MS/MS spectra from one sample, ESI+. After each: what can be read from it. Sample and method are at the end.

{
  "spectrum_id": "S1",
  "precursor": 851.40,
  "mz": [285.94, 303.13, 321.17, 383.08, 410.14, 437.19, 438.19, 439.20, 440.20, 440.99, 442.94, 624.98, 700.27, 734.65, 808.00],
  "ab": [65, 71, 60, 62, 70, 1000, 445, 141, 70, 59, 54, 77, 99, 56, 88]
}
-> Best ion formula, uncertain: C48H60NaO12+. This scan alone may not settle the call. Confidence 0.73. Retention time: 4.5 min.

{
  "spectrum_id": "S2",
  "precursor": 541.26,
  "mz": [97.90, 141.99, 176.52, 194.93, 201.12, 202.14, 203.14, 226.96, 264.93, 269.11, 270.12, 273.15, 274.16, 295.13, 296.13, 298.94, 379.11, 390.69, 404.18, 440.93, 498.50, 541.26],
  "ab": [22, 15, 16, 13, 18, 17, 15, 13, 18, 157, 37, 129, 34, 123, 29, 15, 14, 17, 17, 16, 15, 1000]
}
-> Best ion formula, uncertain: C25H42NaO11+. This spectrum alone may not be enough to confirm it. Confidence 0.55. Retention time: 6.8 min.

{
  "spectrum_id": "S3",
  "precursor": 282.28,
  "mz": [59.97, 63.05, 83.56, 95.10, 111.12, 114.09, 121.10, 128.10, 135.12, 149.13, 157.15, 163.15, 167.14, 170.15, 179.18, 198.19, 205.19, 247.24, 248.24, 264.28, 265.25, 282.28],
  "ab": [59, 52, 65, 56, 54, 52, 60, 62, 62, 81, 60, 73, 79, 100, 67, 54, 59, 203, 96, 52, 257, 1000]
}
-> Best ion formula, uncertain: C18H36NO+. This scan alone may not settle the call. Retention time: 8.4 min.

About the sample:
Mass spectrometer: maXis
Preparation in this study: Compounds in DMSO at 10 mM, pooled from plate wells, analysed by LC-MS/MS on a maXis qTOF.
Run type: standard
Material: pooled drug library compounds in DMSO
Source collection: NIH clinical collection plate
Extract: DMSO
Study: FDA(Selleckchemicals) NIHcollectionIandII
Accession: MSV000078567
